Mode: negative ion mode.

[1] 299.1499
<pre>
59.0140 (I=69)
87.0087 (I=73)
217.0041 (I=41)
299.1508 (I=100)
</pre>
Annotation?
The ion is C15H23O6-. A better scan would help confirm this. The spectrum may be mixed. RT = 8.3 min CE 30.
Peak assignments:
299.1508 precursor
87.0087 C3H3O3-
59.0140 C2H3O2-

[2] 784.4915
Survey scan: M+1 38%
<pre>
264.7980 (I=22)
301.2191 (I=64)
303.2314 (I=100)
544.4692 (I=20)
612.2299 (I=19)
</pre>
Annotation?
Best ion formula, uncertain: C45H71NO8P-. A better scan would help confirm this. RT = 8.3 min CE 30.

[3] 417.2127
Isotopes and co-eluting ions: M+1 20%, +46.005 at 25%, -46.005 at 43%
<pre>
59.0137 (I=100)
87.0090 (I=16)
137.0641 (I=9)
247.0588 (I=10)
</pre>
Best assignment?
Best ion formula, uncertain: C20H33O9-. RT = 8.3 min CE 30.
Peak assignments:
87.0090 C3H3O3-
59.0137 C2H3O2-

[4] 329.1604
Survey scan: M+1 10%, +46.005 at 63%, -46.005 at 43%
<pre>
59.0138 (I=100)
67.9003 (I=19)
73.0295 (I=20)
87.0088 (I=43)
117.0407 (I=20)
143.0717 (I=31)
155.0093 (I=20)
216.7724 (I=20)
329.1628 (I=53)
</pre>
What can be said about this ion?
Ranked ion formulas (unconfirmed): C16H25O7- 0.79. Under C16H25O7-: fragments: 143.0717 C7H11O3-, 87.0088 C3H3O3-, 73.0295 C3H5O2-, 59.0138 C2H3O2-. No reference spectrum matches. RT = 8.3 min CE 30.

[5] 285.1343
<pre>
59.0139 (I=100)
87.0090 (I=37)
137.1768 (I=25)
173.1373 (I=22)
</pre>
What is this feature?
Best ion formula, uncertain: C14H21O6-. The spectrum may be mixed. RT = 8.3 min CE 30.
Peak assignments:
87.0090 C3H3O3- (C11H18O3 lost)
59.0139 C2H3O2-

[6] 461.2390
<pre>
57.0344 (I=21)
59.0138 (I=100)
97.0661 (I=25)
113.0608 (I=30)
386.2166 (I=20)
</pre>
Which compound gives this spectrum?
Best ion formula, uncertain: C22H37O10-. The spectrum may be mixed. RT = 8.3 min CE 30.
Peak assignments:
113.0608 C6H9O2-
97.0661 C6H9O-
59.0138 C2H3O2-
57.0344 C3H5O-

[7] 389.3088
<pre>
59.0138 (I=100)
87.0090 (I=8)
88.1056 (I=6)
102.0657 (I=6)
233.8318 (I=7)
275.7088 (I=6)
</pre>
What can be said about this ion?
Ranked ion formulas (unconfirmed): C22H45O3S- 0.30. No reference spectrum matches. The spectrum may be mixed. RT = 8.3 min CE 30.

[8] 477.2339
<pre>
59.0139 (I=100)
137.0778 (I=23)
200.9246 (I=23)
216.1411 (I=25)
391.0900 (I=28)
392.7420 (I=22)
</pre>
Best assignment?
The ion is C22H37O11-. A better scan would help confirm this. Some main peaks are unassigned, so the spectrum may be mixed. The spectrum may be mixed. RT = 8.3 min CE 30.

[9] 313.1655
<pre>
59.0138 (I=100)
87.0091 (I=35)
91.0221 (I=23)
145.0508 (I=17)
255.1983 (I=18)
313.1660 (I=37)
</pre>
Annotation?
The ion is C16H25O6-. A better scan would help confirm this. The spectrum may be mixed. RT = 8.3 min CE 30.
Peak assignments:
313.1660 precursor
145.0508 C6H9O4- (C10H16O2 lost)
87.0091 C3H3O3-
59.0138 C2H3O2-

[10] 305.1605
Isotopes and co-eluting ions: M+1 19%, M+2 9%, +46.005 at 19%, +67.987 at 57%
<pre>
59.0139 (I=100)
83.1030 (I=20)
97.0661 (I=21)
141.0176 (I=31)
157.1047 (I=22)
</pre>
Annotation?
The ion is C14H25O7-. A better scan would help confirm this. RT = 8.3 min CE 30.
Peak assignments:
97.0661 C6H9O-
59.0139 C2H3O2-

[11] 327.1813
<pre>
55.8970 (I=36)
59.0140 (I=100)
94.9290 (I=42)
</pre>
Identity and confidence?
Best ion formula, uncertain: C17H27O6-. The spectrum may be mixed. RT = 8.3 min CE 30.
Peak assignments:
59.0140 C2H3O2-

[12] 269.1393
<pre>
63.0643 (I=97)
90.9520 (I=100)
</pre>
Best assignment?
Best ion formula, uncertain: C14H21O5-. A better scan would help confirm this. The spectrum may be mixed. RT = 8.3 min CE 30.

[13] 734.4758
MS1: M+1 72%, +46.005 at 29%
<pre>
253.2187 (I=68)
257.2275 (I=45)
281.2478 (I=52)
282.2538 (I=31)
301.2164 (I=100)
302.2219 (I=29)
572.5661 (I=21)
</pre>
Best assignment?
Likely formula C41H70NO8P ([M-H]-, ion C41H69NO8P-). RT = 8.3 min CE 30.
Peak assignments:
301.2164 C20H29O2-
281.2478 C18H33O2-
257.2275 C19H29-

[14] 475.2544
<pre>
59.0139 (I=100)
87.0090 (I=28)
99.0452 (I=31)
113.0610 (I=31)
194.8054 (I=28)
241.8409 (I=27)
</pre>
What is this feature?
Best ion formula, uncertain: C23H39O10-. A better scan would help confirm this. The spectrum may be mixed. RT = 8.3 min CE 30.
Peak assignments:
113.0610 C6H9O2-
99.0452 C5H7O2-
87.0090 C3H3O3-
59.0139 C2H3O2-

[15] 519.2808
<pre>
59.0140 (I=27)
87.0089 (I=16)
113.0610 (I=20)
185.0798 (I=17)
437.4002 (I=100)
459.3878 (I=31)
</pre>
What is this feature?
Best ion formula, uncertain: C25H43O11-. This ion alone may not settle the call. Some main peaks are unassigned, so the spectrum may be mixed. The spectrum may be mixed. RT = 8.3 min CE 30.

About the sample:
Instrument: Thermo Orbitrap ID-X Tribrid
Study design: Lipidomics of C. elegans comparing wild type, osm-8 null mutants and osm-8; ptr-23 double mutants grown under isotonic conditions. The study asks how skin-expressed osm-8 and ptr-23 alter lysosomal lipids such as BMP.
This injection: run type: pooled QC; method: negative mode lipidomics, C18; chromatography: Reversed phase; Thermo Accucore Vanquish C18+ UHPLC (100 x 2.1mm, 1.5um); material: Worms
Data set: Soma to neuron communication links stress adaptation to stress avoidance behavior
